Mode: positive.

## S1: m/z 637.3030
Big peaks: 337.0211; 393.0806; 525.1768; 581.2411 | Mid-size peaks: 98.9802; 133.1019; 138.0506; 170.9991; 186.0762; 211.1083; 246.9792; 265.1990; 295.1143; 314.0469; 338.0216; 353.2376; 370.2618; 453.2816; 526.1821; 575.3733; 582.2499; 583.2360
Losses from the precursor: C4H8 to 581.2411. Tentative composition C23H46N6NaO13+. This scan alone may not settle the call. RT = 11.7 min.
Structure candidates for C23H46N6O13 [M+Na]+, most likely first: Neomycin, NCC1OC(OC2C(CO)OC(OC3C(O)C(N)CC(N)C3OC3OC(CN)C(O)C(O)C3N)C2O)C(N)C(O)C1O 0.28; other 0.72

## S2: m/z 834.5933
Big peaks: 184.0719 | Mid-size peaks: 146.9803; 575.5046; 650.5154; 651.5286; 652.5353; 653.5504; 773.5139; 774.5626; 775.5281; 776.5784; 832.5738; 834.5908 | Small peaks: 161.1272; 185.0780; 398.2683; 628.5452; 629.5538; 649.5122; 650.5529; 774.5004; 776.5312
Ion C48H85NO8P+, likely [M+H]+ of C48H84NO8P; structure open. Class: Glycerophospholipids. RT = 11.8 min

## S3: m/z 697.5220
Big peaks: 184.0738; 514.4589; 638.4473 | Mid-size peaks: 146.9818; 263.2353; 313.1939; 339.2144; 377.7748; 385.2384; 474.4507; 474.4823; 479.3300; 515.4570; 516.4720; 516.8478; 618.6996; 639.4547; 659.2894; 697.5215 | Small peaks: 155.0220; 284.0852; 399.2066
Losses from the precursor: C3H9N to 638.4473. Tentative composition C37H75N2NaO6P+. RT = 11.9 min

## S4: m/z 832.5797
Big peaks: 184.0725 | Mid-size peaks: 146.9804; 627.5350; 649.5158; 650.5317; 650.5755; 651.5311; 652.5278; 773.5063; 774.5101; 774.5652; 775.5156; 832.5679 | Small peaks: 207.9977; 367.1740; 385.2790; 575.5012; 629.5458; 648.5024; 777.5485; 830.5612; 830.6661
Losses from the precursor: C3H9N to 773.5063. Likely the lipid PC 40:7 (C48H82NO8P, [M+H]+). RT = 11.9 min

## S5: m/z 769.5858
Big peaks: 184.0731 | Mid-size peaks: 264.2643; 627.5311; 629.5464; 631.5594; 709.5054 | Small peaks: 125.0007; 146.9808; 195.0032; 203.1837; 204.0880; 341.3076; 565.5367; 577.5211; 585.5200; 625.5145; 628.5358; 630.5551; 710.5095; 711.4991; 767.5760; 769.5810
Tentatively the lipid SM 38:4;O3 (C43H81N2O7P, [M+H]+). RT = 11.9 min

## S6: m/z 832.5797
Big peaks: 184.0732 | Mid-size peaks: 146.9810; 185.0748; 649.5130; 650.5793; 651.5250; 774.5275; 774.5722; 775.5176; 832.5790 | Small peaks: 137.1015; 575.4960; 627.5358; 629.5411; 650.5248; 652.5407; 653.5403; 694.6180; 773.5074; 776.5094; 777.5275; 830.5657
Ion C48H83NO8P+, likely [M+H]+ of C48H82NO8P; structure open. Class: Glycerophospholipids. RT = 11.9 min

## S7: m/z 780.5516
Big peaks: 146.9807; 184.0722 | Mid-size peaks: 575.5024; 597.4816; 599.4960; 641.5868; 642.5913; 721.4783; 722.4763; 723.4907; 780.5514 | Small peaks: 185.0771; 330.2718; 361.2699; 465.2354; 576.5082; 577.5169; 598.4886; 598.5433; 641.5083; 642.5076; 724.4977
Losses from the precursor: C3H9N to 721.4783. Tentative composition C42H80NNaO8P+. Class: Glycerophospholipids. RT = 12.0 min

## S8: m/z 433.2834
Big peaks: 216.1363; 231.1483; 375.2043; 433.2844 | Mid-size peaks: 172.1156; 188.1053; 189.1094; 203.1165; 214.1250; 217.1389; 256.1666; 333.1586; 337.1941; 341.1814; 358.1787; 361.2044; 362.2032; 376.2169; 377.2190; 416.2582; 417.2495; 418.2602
Losses from the precursor: NH3 to 416.2582, C4H8 to 377.2190. [M+H]+ of C28H36N2O2; best candidate, uncertain: CCOc1ccc2c(c1)C(C)=CC(C)(C)N2c1cc(OCC)cc2c1NC(C)(C)C=C2C. RT = 12.0 min.
Structure candidates for C28H36N2O2 [M+H]+, most likely first: CCOc1ccc2c(c1)C(C)=CC(C)(C)N2c1cc(OCC)cc2c1NC(C)(C)C=C2C 0.69; other 0.31

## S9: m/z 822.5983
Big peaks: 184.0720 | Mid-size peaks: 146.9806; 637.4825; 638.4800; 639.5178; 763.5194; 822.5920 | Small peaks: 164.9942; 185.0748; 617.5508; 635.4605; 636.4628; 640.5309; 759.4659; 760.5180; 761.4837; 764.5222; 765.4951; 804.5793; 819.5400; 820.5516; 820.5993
Ion C47H85NO8P+, likely [M+H]+ of C47H84NO8P; structure open. Class: Glycerophospholipids. RT = 12.1 min

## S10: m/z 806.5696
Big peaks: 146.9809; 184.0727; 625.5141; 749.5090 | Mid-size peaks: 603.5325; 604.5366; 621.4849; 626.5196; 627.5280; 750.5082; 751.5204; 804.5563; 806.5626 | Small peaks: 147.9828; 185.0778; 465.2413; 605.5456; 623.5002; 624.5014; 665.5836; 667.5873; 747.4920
Losses from the precursor: C4H8 to 750.5082. Tentatively the lipid PC 38:6 (C46H80NO8P, [M+H]+). RT = 12.2 min

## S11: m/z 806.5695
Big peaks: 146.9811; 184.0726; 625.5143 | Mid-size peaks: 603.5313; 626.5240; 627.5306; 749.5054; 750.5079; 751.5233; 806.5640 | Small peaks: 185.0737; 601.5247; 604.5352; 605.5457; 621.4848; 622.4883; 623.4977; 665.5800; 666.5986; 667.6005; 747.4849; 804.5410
Tentatively the lipid PC 38:6 (C46H80NO8P, [M+H]+). RT = 12.4 min

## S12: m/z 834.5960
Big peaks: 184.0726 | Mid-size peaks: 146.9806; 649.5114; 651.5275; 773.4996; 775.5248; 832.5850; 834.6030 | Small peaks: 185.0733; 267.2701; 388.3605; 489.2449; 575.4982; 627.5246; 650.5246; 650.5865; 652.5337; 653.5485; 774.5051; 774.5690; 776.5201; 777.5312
Losses from the precursor: C3H9N to 775.5248. Ion C48H85NO8P+, likely [M+H]+ of C48H84NO8P; structure open. Class: Glycerophospholipids. RT = 12.4 min

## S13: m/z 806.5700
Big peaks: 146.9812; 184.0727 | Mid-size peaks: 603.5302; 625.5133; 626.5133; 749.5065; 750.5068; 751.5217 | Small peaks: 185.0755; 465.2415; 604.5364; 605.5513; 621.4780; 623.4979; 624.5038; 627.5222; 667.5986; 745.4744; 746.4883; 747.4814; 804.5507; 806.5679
Losses from the precursor: C4H8 to 750.5068. Tentatively the lipid PC 38:6 (C46H80NO8P, [M+H]+). RT = 12.4 min

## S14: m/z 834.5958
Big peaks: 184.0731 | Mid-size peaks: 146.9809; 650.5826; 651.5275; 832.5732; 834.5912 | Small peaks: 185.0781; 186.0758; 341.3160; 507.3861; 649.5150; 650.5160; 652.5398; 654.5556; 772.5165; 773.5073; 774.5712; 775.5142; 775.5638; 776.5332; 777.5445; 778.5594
Ion C48H85NO8P+, likely [M+H]+ of C48H84NO8P; structure open. Class: Glycerophospholipids. RT = 12.5 min

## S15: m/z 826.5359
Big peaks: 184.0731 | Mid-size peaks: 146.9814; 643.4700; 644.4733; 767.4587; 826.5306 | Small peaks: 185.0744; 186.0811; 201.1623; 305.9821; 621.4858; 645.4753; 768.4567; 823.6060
Losses from the precursor: C3H9N to 767.4587. Likely the lipid PC 40:10 (C48H76NO8P, [M+H]+). This scan alone may not settle the call. RT = 12.6 min

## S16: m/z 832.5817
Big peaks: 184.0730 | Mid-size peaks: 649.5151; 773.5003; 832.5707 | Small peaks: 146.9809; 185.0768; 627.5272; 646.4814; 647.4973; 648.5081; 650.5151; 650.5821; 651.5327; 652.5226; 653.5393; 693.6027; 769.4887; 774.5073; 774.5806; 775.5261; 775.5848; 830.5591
Tentative composition C46H84NNaO8P+. Class: Glycerophospholipids. RT = 12.7 min

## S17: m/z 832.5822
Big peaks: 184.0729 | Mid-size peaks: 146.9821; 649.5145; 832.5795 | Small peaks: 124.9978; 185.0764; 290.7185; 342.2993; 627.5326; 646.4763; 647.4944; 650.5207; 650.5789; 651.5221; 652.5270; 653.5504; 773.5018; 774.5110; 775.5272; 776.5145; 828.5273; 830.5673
Tentative composition C46H84NNaO8P+. Class: Glycerophospholipids. RT = 12.8 min

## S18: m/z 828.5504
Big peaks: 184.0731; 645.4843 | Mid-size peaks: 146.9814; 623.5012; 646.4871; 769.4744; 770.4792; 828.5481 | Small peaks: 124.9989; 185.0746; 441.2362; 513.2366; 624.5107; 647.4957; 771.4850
Losses from the precursor: C3H9N to 769.4744. Tentative composition C46H80NNaO8P+. Class: Glycerophospholipids. RT = 13.1 min

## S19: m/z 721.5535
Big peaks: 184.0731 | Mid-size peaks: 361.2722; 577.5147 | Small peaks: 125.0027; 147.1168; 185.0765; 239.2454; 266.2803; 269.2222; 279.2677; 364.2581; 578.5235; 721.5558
Tentative composition C39H79NO8P+. What was isolated is the M+1 isotope of that ion. RT = 13.3 min

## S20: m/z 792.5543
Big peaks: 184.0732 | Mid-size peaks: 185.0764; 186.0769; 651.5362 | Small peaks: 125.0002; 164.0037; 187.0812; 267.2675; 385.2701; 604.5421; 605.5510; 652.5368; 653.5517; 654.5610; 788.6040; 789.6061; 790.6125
Losses from the precursor: C2H8NO4P to 651.5362. Composition C45H79NO8P+; not identified further. Class: Glycerophospholipids. This scan alone may not settle the call. RT = 13.9 min

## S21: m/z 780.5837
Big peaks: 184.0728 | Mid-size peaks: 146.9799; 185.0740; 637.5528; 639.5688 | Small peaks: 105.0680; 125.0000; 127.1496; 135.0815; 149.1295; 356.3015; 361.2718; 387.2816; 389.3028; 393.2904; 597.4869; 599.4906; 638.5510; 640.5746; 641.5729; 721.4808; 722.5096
Tentative composition C45H83NO7P+. RT = 14.3 min

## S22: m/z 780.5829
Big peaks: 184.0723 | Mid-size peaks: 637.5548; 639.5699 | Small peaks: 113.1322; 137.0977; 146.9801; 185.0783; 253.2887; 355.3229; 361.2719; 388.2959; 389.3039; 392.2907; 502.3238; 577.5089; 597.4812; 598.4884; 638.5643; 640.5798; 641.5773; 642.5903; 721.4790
Tentative composition C45H83NO7P+. This scan alone may not settle the call. RT = 14.3 min

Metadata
Organism or sample type: Mus musculus
Mass spectrometer: maXis
Preparation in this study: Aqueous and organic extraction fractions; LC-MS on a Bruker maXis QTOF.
Extract: aqueous
Dataset: Mouse dataset
MassIVE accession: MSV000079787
